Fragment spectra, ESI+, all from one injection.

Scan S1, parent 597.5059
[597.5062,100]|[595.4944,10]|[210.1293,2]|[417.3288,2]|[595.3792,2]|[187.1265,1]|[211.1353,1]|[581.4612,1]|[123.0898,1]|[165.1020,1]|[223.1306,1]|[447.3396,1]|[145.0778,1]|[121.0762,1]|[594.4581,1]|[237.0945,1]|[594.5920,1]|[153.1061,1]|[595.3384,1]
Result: By mass alone: 165.1020 C9H13N2O+, 121.0762 C7H9N2+. Formula: undetermined. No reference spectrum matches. Eluted at 465 s.

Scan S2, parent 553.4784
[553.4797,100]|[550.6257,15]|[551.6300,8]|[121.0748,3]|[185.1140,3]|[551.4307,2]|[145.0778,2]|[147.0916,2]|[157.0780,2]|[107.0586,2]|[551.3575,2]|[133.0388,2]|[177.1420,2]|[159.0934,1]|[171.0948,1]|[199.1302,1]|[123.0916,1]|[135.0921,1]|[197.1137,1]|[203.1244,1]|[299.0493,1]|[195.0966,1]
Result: By mass alone: 147.0916 C9H11N2+, 135.0921 C8H11N2+, 123.0916 C7H11N2+. Formula: undetermined. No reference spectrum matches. Eluted at 465 s.

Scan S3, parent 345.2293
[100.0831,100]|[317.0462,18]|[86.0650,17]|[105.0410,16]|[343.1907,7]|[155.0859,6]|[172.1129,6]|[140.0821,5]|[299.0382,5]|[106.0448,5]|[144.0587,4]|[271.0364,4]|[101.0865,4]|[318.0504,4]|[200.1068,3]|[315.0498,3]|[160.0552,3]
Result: By mass alone: 155.0859 C12H11+, 140.0821 C6H10N3O+. Formula: undetermined. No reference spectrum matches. Eluted at 18 s.

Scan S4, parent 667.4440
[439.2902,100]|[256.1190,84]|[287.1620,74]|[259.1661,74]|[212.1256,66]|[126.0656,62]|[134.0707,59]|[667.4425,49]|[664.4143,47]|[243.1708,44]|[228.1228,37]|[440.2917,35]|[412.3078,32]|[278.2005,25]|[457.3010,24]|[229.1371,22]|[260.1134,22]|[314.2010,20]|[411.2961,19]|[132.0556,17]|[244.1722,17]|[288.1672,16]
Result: By mass alone: 134.0707 C7H8N3+, 132.0556 C7H6N3+, 126.0656 C5H8N3O+. Formula: undetermined. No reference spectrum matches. Eluted at 156 s.

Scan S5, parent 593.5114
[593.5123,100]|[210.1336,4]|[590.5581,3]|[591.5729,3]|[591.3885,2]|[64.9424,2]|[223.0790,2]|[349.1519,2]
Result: Likely inorganic or metal-containing ion. This scan alone may not settle the call. (p = 0.78). Eluted at 540 s.

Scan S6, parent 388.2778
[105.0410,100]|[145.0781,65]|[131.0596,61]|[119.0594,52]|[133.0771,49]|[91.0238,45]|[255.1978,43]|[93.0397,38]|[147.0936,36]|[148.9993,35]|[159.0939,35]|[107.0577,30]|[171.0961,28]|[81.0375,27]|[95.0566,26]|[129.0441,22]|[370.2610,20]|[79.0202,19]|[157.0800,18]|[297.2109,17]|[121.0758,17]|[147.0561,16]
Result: By mass alone: 121.0758 C7H9N2+. Formula: undetermined. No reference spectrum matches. Eluted at 134 s.

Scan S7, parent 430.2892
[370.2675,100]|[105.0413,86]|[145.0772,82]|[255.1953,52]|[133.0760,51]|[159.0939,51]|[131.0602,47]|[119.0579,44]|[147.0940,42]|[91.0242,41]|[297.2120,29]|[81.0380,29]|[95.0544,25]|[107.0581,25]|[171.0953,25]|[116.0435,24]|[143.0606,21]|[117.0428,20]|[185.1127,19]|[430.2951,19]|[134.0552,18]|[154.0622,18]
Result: Mass differences fit C2H4O2 to 370.2675. By mass alone: 143.0606 C9H7N2+, 133.0760 C8H9N2+, 131.0602 C8H7N2+. Formula: undetermined. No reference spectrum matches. Eluted at 184 s.

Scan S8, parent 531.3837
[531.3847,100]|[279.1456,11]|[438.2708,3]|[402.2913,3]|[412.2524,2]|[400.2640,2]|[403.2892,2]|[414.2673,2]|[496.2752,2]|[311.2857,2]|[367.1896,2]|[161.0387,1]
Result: Candidate ion formulas, none certain: C28H55N2O5S+ (59% of fragment height). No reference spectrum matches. Eluted at 226 s.

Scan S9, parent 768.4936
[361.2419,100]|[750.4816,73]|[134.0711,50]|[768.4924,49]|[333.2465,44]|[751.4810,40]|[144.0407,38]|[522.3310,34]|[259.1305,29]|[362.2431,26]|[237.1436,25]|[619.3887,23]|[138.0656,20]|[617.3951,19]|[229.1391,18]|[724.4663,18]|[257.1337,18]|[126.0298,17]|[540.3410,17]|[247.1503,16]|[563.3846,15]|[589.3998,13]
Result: Mass differences fit H2O to 750.4816. By mass alone: 134.0711 C7H8N3+. Formula: undetermined. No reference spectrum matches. Eluted at 174 s.

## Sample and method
Organism or sample type: Moorena bouillonii
MS platform: impact HD
Sample: latitude and longitude as deposited: 14.28 S, 170.72 W; extract: dichloromethane-methanol (2:1); material: cyanobacterial biomass; setting: American Samoa; shrimp association: shrimp
Dataset: Moorena bouillonii extracts
Tags: Cyanobacterium, Moorena bouillonii
